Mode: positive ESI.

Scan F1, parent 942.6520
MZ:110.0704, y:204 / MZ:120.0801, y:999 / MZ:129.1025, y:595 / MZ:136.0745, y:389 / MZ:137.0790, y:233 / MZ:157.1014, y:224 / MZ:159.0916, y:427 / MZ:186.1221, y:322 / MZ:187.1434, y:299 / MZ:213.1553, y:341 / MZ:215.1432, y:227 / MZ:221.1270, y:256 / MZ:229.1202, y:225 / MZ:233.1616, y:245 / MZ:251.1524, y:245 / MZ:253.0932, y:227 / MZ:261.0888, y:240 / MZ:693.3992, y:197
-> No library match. No confident formula. Low-mass fragments fit 157.1014 C12H13+. Retention 7.2 min.

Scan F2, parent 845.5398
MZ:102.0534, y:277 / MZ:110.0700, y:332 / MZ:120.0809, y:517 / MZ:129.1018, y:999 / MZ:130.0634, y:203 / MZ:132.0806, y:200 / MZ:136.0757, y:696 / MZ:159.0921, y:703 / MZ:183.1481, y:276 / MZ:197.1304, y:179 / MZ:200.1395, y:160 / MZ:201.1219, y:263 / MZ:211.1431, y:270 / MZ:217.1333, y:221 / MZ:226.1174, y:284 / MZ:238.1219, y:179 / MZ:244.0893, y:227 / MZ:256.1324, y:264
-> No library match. No confident formula. Low-mass fragments fit 132.0806 C9H10N+, 120.0809 C8H10N+, 102.0534 C4H8NO2+. Often a marker: 120.0809 (phenylalanine immonium); isomers are possible. Retention 7.3 min.

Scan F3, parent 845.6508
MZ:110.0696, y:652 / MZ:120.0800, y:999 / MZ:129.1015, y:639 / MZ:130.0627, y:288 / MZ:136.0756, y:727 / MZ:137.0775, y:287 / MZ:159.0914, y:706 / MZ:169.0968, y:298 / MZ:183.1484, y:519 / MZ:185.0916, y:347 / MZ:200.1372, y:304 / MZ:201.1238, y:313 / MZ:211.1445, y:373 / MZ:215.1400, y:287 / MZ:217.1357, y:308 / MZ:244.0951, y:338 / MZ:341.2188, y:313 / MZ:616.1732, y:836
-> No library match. No confident formula. Retention 7.3 min.

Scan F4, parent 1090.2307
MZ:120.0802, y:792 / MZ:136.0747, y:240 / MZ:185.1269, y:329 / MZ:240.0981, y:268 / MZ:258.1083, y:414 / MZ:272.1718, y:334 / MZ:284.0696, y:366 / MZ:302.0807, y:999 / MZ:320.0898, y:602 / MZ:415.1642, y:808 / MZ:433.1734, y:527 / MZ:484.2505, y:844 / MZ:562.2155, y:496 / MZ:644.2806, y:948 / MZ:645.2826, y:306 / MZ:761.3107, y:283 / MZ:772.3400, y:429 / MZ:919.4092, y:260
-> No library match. No confident formula. Low-mass fragments fit 120.0802 C8H10N+. Often a marker: 120.0802 (phenylalanine immonium); isomers are possible. Retention 7.5 min.

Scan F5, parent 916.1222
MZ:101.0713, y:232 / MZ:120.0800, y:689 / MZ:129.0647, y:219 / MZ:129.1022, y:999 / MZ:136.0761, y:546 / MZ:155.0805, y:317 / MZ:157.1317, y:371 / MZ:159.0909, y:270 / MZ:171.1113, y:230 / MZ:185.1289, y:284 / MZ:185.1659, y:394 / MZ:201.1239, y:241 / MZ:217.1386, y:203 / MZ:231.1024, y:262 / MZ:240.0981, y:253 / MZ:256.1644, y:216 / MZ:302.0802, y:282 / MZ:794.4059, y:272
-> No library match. No confident formula. Low-mass fragments fit 136.0761 C8H10NO+, 101.0713 C4H9N2O+. Often a marker: 136.0761 (tyrosine immonium); isomers are possible. Retention 7.6 min.

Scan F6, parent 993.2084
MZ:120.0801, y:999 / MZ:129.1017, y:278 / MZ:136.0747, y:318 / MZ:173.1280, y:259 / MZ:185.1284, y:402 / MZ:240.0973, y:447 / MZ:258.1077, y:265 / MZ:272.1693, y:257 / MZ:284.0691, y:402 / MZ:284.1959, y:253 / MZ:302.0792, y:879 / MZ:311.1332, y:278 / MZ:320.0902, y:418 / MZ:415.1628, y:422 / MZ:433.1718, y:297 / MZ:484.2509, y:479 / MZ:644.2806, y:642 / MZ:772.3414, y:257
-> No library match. No confident formula. Retention 7.6 min.

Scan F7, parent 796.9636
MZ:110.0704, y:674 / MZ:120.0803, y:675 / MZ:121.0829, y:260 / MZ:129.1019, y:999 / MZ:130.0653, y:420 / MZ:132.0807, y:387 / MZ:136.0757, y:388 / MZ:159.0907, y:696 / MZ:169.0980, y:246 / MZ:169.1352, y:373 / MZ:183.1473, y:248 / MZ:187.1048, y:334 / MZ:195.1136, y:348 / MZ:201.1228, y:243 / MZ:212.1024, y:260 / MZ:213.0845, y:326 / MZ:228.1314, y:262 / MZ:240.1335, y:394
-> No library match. No confident formula. Low-mass fragments fit 132.0807 C9H10N+, 130.0653 C9H8N+, 120.0803 C8H10N+. Often a marker: 130.0653 (indole methylene), 120.0803 (phenylalanine immonium); isomers are possible. Retention 7.9 min.

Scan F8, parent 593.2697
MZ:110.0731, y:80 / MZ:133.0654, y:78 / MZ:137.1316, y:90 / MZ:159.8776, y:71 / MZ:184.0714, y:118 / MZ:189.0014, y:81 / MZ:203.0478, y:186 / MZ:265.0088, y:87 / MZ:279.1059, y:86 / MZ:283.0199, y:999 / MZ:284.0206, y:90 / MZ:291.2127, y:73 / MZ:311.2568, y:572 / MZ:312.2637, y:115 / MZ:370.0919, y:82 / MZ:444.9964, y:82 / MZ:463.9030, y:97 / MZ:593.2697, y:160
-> Probably LPI 16:1, C25H47O12P, as [M+Na]+. Retention 8.0 min.
Fragment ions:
  133.0654 C9H9O+
  137.1316 C10H17+
  593.2697 C25H47NaO12P+ (precursor)

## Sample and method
Organism or sample type: Homo sapiens
Mass spectrometer: maXis
Material: gastrointestinal mucosal biopsy or stool
Method: aqueous extract, maXis
Dataset: Human dataset
Accession: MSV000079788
